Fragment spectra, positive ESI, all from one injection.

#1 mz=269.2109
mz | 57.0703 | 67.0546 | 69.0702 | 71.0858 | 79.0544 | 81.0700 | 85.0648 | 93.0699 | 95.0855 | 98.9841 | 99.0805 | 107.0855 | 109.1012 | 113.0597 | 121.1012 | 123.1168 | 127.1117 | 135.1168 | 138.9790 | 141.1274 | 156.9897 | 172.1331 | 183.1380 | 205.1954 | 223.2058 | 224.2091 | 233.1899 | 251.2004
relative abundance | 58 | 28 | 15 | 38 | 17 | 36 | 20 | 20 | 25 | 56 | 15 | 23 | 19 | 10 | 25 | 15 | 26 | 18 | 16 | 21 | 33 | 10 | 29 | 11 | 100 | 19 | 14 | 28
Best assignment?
Ion C16H29O3+, likely [M+H]+ of C16H28O3; structure open. Retention 244 s.
Fragment ions: 251.2004 = C16H27O2+ (loss of H2O); 233.1899 = C16H25O+ (loss of 2 H2O); 223.2058 = C15H27O+ (loss of CH2O2); 205.1954 = C15H25+ (loss of CH2O2 + H2O); 183.1380 = C11H19O2+ (loss of C5H10O); 141.1274 = C9H17O+ (loss of C7H12O2); 135.1168 = C10H15+ (loss of C6H14O3); 127.1117 = C8H15O+ (loss of C8H14O2); 123.1168 = C9H15+ (loss of C7H14O3); 113.0597 = C6H9O2+ (loss of C10H20O); 109.1012 = C8H13+ (loss of C8H16O3); 107.0855 = C8H11+ (loss of C8H18O3); 99.0805 = C6H11O+ (loss of C10H18O2); 95.0855 = C7H11+ (loss of C9H18O3); 93.0699 = C7H9+ (loss of C9H20O3); 85.0648 = C5H9O+ (loss of C11H20O2); 81.0700 = C6H9+ (loss of C10H20O3); 79.0544 = C6H7+ (loss of C10H22O3); 71.0858 = C5H11+ (loss of C11H18O3); 69.0702 = C5H9+; 67.0546 = C5H7+; 57.0703 = C4H9+

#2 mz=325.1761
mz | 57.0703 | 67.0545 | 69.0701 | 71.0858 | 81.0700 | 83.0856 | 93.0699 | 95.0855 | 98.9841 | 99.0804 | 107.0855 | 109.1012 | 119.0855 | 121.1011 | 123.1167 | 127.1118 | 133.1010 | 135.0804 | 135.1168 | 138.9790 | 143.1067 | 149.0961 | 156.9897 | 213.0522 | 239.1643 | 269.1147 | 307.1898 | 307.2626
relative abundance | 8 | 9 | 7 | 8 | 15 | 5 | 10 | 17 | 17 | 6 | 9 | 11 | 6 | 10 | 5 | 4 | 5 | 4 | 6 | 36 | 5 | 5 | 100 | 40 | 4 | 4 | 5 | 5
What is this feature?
Likely metal adduct ion. Retention 246 s.

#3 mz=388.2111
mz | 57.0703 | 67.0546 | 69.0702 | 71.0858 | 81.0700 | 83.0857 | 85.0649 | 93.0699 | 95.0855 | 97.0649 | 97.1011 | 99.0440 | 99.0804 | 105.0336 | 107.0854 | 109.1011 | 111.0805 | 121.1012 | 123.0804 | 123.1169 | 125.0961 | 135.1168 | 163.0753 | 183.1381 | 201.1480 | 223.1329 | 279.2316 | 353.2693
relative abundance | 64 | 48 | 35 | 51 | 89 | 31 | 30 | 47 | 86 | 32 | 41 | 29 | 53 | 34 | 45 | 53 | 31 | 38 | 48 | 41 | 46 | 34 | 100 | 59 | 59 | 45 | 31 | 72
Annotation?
The ion is C22H30NO5+. This scan alone may not settle the call. Retention 249 s.
Fragment ions: 223.1329 = C13H19O3+ (loss of C9H11NO2); 201.1480 = C11H21O3+ (loss of C11H9NO2); 183.1381 = C11H19O2+; 163.0753 = C10H11O2+; 135.1168 = C10H15+; 123.1169 = C9H15+; 111.0805 = C7H11O+; 109.1011 = C8H13+; 107.0854 = C8H11+; 105.0336 = C7H5O+; 99.0804 = C6H11O+; 99.0440 = C5H7O2+; 97.1011 = C7H13+; 97.0649 = C6H9O+; 95.0855 = C7H11+; 93.0699 = C7H9+; 85.0649 = C5H9O+; 83.0857 = C6H11+; 81.0700 = C6H9+; 71.0858 = C5H11+; 69.0702 = C5H9+; 67.0546 = C5H7+; 57.0703 = C4H9+

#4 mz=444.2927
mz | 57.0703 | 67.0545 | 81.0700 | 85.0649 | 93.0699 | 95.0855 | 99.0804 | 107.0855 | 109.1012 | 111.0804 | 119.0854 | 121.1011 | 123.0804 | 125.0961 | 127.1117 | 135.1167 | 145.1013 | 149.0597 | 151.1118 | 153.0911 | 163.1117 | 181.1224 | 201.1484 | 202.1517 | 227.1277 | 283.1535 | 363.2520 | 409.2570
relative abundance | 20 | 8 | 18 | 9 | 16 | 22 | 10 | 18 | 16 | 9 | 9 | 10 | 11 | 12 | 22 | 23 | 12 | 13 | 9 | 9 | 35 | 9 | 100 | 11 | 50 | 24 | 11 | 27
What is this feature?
Ion C23H42NO7+, likely [M+NH4]+ of C23H38O7; structure open. This scan alone may not settle the call. Retention 246 s.
Fragment ions: 409.2570 = C23H37O6+ (loss of H2O + NH3); 363.2520 = C22H35O4+ (loss of CH7NO3); 283.1535 = C15H23O5+ (loss of C8H19NO2); 227.1277 = C12H19O4+; 201.1484 = C11H21O3+; 181.1224 = C11H17O2+; 163.1117 = C11H15O+; 153.0911 = C9H13O2+; 151.1118 = C10H15O+; 149.0597 = C9H9O2+; 145.1013 = C11H13+; 135.1167 = C10H15+; 127.1117 = C8H15O+; 119.0854 = C9H11+; 111.0804 = C7H11O+; 109.1012 = C8H13+; 107.0855 = C8H11+; 99.0804 = C6H11O+; 95.0855 = C7H11+; 93.0699 = C7H9+; 85.0649 = C5H9O+; 81.0700 = C6H9+; 67.0545 = C5H7+; 57.0703 = C4H9+

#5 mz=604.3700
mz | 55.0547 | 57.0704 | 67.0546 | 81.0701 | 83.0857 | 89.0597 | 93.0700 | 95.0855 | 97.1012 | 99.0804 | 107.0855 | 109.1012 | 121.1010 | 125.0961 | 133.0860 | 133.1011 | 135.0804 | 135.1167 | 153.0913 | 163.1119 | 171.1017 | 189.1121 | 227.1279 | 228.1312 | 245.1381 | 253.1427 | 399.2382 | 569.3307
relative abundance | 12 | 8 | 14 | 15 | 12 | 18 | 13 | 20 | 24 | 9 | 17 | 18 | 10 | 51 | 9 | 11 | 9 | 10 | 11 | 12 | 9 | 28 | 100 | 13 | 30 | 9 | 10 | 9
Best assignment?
Ion formula probably C30H54NO11+. Retention 244 s.
Fragment ions: 569.3307 = C30H49O10+ (loss of H2O + NH3); 399.2382 = C21H35O7+; 253.1427 = C14H21O4+; 245.1381 = C12H21O5+; 227.1279 = C12H19O4+; 189.1121 = C9H17O4+; 171.1017 = C9H15O3+; 163.1119 = C11H15O+; 153.0913 = C9H13O2+; 135.1167 = C10H15+; 135.0804 = C9H11O+; 133.1011 = C10H13+; 133.0860 = C6H13O3+; 109.1012 = C8H13+; 107.0855 = C8H11+; 99.0804 = C6H11O+; 97.1012 = C7H13+; 95.0855 = C7H11+; 93.0700 = C7H9+; 89.0597 = C4H9O2+; 83.0857 = C6H11+; 81.0701 = C6H9+; 67.0546 = C5H7+; 57.0704 = C4H9+; 55.0547 = C4H7+

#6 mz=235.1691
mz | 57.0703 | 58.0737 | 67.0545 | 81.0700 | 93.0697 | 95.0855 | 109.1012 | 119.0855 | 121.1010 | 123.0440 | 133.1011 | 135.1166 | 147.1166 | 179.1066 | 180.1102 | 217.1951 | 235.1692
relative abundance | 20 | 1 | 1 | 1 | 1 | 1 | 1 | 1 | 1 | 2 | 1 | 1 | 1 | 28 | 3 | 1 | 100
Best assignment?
[M+H]+ of C15H22O2, probably 3,5-Ditert-butyl-4-hydroxybenzaldehyde, CC(C)(C)c1cc(C=O)cc(C(C)(C)C)c1O. Retention 246 s.
Ranked candidates for C15H22O2 [M+H]+: 0.87 3,5-Ditert-butyl-4-hydroxybenzaldehyde, CC(C)(C)c1cc(C=O)cc(C(C)(C)C)c1O; 0.06 3,5-Di-tert-butylsalicylaldehyde, CC(C)(C)c1cc(C=O)c(O)c(C(C)(C)C)c1; 0.07 other
Fragment ions: 235.1692 = precursor; 179.1066 = C11H15O2+ (piece *c1cc(C=O)cc(C(C)(C)C)c1O); 123.0440 = C7H7O2+ (loss of C8H16); 57.0703 = C4H9+ (piece *C(C)(C)C)

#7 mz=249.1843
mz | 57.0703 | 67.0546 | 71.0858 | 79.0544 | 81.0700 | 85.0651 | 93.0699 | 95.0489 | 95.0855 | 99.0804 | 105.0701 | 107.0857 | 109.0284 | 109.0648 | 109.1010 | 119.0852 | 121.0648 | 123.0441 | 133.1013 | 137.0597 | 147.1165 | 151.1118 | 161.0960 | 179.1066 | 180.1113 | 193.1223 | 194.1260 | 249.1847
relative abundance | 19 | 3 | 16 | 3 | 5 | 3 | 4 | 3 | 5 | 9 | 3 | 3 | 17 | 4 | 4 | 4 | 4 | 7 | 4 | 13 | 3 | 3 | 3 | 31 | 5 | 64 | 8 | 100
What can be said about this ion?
Ion C16H25O2+, likely [M+H]+ of C16H24O2; structure open. Retention 248 s.
Fragment ions: 249.1847 = precursor; 193.1223 = C12H17O2+ (loss of C4H8); 179.1066 = C11H15O2+ (loss of C5H10); 161.0960 = C11H13O+ (loss of C5H12O); 151.1118 = C10H15O+ (loss of C6H10O); 147.1165 = C11H15+ (loss of C5H10O2); 137.0597 = C8H9O2+ (loss of C8H16); 133.1013 = C10H13+ (loss of C6H12O2); 123.0441 = C7H7O2+ (loss of C9H18); 121.0648 = C8H9O+ (loss of C8H16O); 119.0852 = C9H11+ (loss of C7H14O2); 109.1010 = C8H13+ (loss of C8H12O2); 109.0648 = C7H9O+ (loss of C9H16O); 109.0284 = C6H5O2+ (loss of C10H20); 107.0857 = C8H11+ (loss of C8H14O2); 105.0701 = C8H9+ (loss of C8H16O2); 99.0804 = C6H11O+ (loss of C10H14O); 95.0855 = C7H11+ (loss of C9H14O2); 95.0489 = C6H7O+ (loss of C10H18O); 93.0699 = C7H9+ (loss of C9H16O2); 85.0651 = C5H9O+ (loss of C11H16O); 81.0700 = C6H9+ (loss of C10H16O2); 79.0544 = C6H7+ (loss of C10H18O2); 71.0858 = C5H11+ (loss of C11H14O2); 67.0546 = C5H7+ (loss of C11H18O2); 57.0703 = C4H9+ (loss of C12H16O2)

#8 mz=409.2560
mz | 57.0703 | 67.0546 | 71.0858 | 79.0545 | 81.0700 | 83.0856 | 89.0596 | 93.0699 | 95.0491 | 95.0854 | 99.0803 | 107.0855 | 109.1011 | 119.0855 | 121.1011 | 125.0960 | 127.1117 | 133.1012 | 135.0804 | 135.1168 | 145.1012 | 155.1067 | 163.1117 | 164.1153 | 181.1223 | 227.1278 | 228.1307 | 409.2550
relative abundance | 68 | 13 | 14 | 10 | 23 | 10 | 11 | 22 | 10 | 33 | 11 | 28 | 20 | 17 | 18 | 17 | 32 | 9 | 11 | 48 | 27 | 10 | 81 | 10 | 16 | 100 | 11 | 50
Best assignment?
Ion formula probably C21H38NaO6+. This ion alone may not settle the call. Retention 248 s.
Fragment ions: 409.2550 = precursor; 227.1278 = C12H19O4+ (loss of C9H19NaO2); 181.1223 = C11H17O2+; 163.1117 = C11H15O+; 155.1067 = C9H15O2+; 145.1012 = C11H13+; 135.1168 = C10H15+; 135.0804 = C9H11O+; 133.1012 = C10H13+; 127.1117 = C8H15O+; 119.0855 = C9H11+; 109.1011 = C8H13+; 107.0855 = C8H11+; 99.0803 = C6H11O+; 95.0854 = C7H11+; 95.0491 = C6H7O+; 93.0699 = C7H9+; 83.0856 = C6H11+; 81.0700 = C6H9+; 79.0545 = C6H7+; 71.0858 = C5H11+; 67.0546 = C5H7+; 57.0703 = C4H9+

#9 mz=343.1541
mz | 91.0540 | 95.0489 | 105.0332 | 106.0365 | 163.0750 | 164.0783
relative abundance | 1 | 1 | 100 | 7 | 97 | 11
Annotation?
[M+H]+ of C20H22O5; best candidate, uncertain: Di(propylene glycol) dibenzoate, CC(COCC(C)OC(=O)c1ccccc1)OC(=O)c1ccccc1. Likely class: Benzene and substituted derivatives. Retention 247 s.
Ranked candidates for C20H22O5 [M+H]+: 0.61 Di(propylene glycol) dibenzoate, CC(COCC(C)OC(=O)c1ccccc1)OC(=O)c1ccccc1; 0.11 2-(2-benzoyloxypropoxy)propyl benzoate, CC(COC(=O)c1ccccc1)OCC(C)OC(=O)c1ccccc1; 0.10 3-(3-benzoyloxypropoxy)propyl benzoate, O=C(OCCCOCCCOC(=O)c1ccccc1)c1ccccc1; 0.09 2-(1-benzoyloxypropan-2-yloxy)propyl benzoate, CC(COC(=O)c1ccccc1)OC(C)COC(=O)c1ccccc1; 0.09 other
Fragment ions: 163.0750 = C10H11O2+ (loss of C10H12O3); 105.0332 = C7H5O+

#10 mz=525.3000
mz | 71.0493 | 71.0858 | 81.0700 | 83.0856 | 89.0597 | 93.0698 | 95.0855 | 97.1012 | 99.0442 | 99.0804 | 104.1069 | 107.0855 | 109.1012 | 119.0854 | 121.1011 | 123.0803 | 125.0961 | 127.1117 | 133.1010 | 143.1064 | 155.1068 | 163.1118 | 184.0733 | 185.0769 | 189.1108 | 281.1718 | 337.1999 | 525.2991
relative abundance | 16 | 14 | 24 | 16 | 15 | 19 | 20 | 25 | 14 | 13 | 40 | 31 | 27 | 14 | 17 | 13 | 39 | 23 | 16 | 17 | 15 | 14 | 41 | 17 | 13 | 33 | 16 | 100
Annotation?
Low-mass fragments fit 133.1010 C10H13+, 119.0854 C9H11+, 109.1012 C8H13+, 107.0855 C8H11+, 104.1069 C5H14NO+, 97.1012 C7H13+, 95.0855 C7H11+, 93.0698 C7H9+, 89.0597 C4H9O2+, 83.0856 C6H11+, 81.0700 C6H9+, 71.0858 C5H11+. Possible markers: 104.1069 (choline), 89.0597 (polyethylene glycol unit). Ranked ion formulas (unconfirmed): C27H45N2O6S+ (score 0.12, explains 100%). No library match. Retention 247 s.

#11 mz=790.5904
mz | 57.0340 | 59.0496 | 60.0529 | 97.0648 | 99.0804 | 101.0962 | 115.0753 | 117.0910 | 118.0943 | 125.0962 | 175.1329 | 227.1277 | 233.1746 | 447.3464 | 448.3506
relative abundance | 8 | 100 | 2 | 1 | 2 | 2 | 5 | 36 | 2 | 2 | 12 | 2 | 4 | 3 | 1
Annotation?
[M+NH4]+ of C39H80O14, probably CC(O)COC(C)COC(C)COC(C)COC(C)COC(C)COC(C)COC(C)COC(C)COC(C)COC(C)COC(C)COC(C)CO. Likely class: Organooxygen compounds. Retention 245 s.
Ranked candidates for C39H80O14 [M+NH4]+: 0.77 CC(O)COC(C)COC(C)COC(C)COC(C)COC(C)COC(C)COC(C)COC(C)COC(C)COC(C)COC(C)COC(C)CO; 0.23 other
Fragment ions: 175.1329 = C9H19O3+; 117.0910 = C6H13O2+; 115.0753 = C6H11O2+; 59.0496 = C3H7O+; 57.0340 = C3H5O+

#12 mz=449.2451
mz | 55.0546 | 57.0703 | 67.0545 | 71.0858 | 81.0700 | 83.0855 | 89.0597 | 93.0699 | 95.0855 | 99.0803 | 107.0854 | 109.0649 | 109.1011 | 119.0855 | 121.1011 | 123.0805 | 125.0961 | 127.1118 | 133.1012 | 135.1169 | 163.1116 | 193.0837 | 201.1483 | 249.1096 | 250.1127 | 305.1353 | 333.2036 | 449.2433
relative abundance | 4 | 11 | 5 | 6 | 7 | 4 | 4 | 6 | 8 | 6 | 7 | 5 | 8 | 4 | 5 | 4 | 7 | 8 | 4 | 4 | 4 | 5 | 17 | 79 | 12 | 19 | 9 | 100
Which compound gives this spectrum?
Low-mass fragments fit 135.1169 C10H15+, 133.1012 C10H13+, 119.0855 C9H11+, 109.1011 C8H13+, 107.0854 C8H11+, 95.0855 C7H11+, 93.0699 C7H9+, 81.0700 C6H9+, 71.0858 C5H11+, 67.0545 C5H7+, 57.0703 C4H9+. Formula: undetermined. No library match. Retention 246 s.

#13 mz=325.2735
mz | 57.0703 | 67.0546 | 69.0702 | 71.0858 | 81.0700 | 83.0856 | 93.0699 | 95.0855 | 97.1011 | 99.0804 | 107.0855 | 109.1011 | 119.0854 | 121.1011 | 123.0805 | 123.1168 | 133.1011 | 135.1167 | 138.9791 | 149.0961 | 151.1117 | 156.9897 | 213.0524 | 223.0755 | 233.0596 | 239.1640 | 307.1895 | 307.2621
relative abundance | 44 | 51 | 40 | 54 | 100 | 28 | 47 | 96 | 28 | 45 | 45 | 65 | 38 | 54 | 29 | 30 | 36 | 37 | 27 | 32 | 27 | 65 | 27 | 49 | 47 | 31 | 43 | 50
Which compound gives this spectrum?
Ion C20H37O3+, likely [M+H]+ of C20H36O3; structure open. Retention 247 s.
Fragment ions: 307.2621 = C20H35O2+ (loss of H2O); 239.1640 = C14H23O3+ (loss of C6H14); 151.1117 = C10H15O+ (loss of C10H22O2); 149.0961 = C10H13O+ (loss of C10H24O2); 135.1167 = C10H15+ (loss of C10H22O3); 133.1011 = C10H13+ (loss of C10H24O3); 123.1168 = C9H15+; 119.0854 = C9H11+; 109.1011 = C8H13+; 107.0855 = C8H11+; 99.0804 = C6H11O+; 97.1011 = C7H13+; 95.0855 = C7H11+; 93.0699 = C7H9+; 83.0856 = C6H11+; 81.0700 = C6H9+; 71.0858 = C5H11+; 69.0702 = C5H9+; 67.0546 = C5H7+; 57.0703 = C4H9+

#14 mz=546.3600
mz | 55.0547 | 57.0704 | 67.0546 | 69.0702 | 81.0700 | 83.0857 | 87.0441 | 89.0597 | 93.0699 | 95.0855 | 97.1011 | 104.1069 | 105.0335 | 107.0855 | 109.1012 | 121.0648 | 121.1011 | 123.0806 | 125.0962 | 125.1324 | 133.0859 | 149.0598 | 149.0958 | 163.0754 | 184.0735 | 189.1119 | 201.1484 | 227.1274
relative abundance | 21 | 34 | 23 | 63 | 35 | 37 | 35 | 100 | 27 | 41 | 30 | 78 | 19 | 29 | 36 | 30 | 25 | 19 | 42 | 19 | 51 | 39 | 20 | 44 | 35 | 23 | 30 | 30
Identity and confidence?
Low-mass fragments fit 125.1324 C9H17+, 109.1012 C8H13+, 107.0855 C8H11+, 104.1069 C5H14NO+, 97.1011 C7H13+, 95.0855 C7H11+, 93.0699 C7H9+, 89.0597 C4H9O2+, 87.0441 C4H7O2+, 83.0857 C6H11+, 81.0700 C6H9+, 69.0702 C5H9+, 67.0546 C5H7+, 57.0704 C4H9+, 55.0547 C4H7+. Possible markers: 104.1069 (choline), 89.0597 (polyethylene glycol unit). Formula: undetermined. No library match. Retention 248 s.

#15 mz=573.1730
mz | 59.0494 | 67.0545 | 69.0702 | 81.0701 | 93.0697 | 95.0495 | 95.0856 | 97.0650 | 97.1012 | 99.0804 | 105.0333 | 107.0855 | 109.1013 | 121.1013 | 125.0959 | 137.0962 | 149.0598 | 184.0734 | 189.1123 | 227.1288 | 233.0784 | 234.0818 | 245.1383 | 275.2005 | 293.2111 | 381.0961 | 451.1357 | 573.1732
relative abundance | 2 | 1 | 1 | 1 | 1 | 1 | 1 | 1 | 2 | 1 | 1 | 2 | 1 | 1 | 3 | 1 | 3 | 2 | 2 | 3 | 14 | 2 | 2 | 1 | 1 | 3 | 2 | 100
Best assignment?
Ion C30H30NaO10+, likely [M+Na]+ of C30H30O10; structure open. Retention 249 s.
Ranked candidates for C30H30O10 [M+Na]+: 0.22 O=C(OCCOCCOC(=O)c1ccccc1C(=O)OCCOCCOC(=O)c1ccccc1)c1ccccc1 (in silico); 0.78 other
Fragment ions: 573.1732 = precursor; 245.1383 = C12H21O5+; 233.0784 = C11H14NaO4+; 227.1288 = C12H19O4+; 189.1123 = C9H17O4+; 184.0734 = C9H12O4+•; 149.0598 = C9H9O2+; 137.0962 = C9H13O+; 109.1013 = C8H13+; 107.0855 = C8H11+; 105.0333 = C7H5O+; 99.0804 = C6H11O+; 97.1012 = C7H13+; 97.0650 = C6H9O+; 95.0856 = C7H11+; 81.0701 = C6H9+; 69.0702 = C5H9+; 67.0545 = C5H7+; 59.0494 = C3H7O+

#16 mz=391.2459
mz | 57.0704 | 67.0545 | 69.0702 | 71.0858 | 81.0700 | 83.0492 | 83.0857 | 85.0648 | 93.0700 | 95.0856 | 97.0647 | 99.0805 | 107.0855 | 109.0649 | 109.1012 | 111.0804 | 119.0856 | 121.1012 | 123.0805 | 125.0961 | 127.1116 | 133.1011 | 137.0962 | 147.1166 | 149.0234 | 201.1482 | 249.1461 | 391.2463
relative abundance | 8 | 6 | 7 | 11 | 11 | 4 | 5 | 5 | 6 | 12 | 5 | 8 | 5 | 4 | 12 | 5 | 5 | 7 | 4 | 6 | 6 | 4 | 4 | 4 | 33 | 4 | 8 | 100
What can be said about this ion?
Ion C21H36NaO5+, likely [M+Na]+ of C21H36O5; structure open. Retention 245 s.
Fragment ions: 391.2463 = precursor; 249.1461 = C13H22NaO3+ (loss of C8H14O2); 201.1482 = C11H21O3+ (loss of C10H15NaO2); 149.0234 = C8H5O3+; 147.1166 = C11H15+; 137.0962 = C9H13O+; 133.1011 = C10H13+; 127.1116 = C8H15O+; 119.0856 = C9H11+; 111.0804 = C7H11O+; 109.1012 = C8H13+; 109.0649 = C7H9O+; 107.0855 = C8H11+; 99.0805 = C6H11O+; 97.0647 = C6H9O+; 95.0856 = C7H11+; 93.0700 = C7H9+; 85.0648 = C5H9O+; 83.0857 = C6H11+; 83.0492 = C5H7O+; 81.0700 = C6H9+; 71.0858 = C5H11+; 69.0702 = C5H9+; 67.0545 = C5H7+; 57.0704 = C4H9+

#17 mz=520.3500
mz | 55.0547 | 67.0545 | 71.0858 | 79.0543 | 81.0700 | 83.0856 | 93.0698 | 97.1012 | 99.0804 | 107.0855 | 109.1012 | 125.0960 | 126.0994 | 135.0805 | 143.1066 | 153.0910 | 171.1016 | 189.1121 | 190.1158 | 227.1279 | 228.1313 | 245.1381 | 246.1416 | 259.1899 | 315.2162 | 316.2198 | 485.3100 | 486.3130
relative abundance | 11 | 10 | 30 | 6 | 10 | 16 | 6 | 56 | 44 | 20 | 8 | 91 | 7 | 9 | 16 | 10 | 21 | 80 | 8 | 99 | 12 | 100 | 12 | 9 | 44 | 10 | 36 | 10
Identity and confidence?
Ion C26H50NO9+, likely [M+NH4]+ of C26H46O9; structure open. Retention 247 s.
Fragment ions: 485.3100 = C26H45O8+ (loss of H2O + NH3); 315.2162 = C17H31O5+; 259.1899 = C14H27O4+; 245.1381 = C12H21O5+; 227.1279 = C12H19O4+; 189.1121 = C9H17O4+; 171.1016 = C9H15O3+; 153.0910 = C9H13O2+; 143.1066 = C8H15O2+; 135.0805 = C9H11O+; 109.1012 = C8H13+; 107.0855 = C8H11+; 99.0804 = C6H11O+; 97.1012 = C7H13+; 93.0698 = C7H9+; 83.0856 = C6H11+; 81.0700 = C6H9+; 79.0543 = C6H7+; 71.0858 = C5H11+; 67.0545 = C5H7+; 55.0547 = C4H7+

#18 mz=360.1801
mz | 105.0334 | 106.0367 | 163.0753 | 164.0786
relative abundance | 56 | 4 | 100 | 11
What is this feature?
[M+NH4]+ of C20H22O5; best candidate, uncertain: Di(propylene glycol) dibenzoate, CC(COCC(C)OC(=O)c1ccccc1)OC(=O)c1ccccc1. Likely class: Benzene and substituted derivatives. Retention 247 s.
Ranked candidates for C20H22O5 [M+NH4]+: 0.63 Di(propylene glycol) dibenzoate, CC(COCC(C)OC(=O)c1ccccc1)OC(=O)c1ccccc1; 0.14 2-(2-benzoyloxypropoxy)propyl benzoate, CC(COC(=O)c1ccccc1)OCC(C)OC(=O)c1ccccc1; 0.06 2-(1-benzoyloxypropan-2-yloxy)propyl benzoate, CC(COC(=O)c1ccccc1)OC(C)COC(=O)c1ccccc1; 0.04 3-(3-benzoyloxypropoxy)propyl benzoate, O=C(OCCCOCCCOC(=O)c1ccccc1)c1ccccc1; 0.13 other
Fragment ions: 163.0753 = C10H11O2+ (loss of C10H15NO3); 105.0334 = C7H5O+

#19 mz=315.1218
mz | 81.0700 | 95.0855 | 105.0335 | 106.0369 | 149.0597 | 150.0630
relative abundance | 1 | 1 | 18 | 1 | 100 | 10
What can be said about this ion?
[M+H]+ of C18H18O5, probably Diethylene glycol dibenzoate, O=C(OCCOCCOC(=O)c1ccccc1)c1ccccc1. Retention 248 s.
Ranked candidates for C18H18O5 [M+H]+: 0.84 Diethylene glycol dibenzoate, O=C(OCCOCCOC(=O)c1ccccc1)c1ccccc1; 0.16 other
Fragment ions: 149.0597 = C9H9O2+ (piece *CCOC(=O)c1ccccc1); 105.0335 = C7H5O+ benzoyl

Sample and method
Sample origin: Homo sapiens
Mass spectrometer: Q Exactive
Material: oral cavity swab
Time: day 4
Method: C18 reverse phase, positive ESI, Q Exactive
Extract: ethanol-water (9:1)
Tags: SEED, untargeted metabolomics, fecal
MassIVE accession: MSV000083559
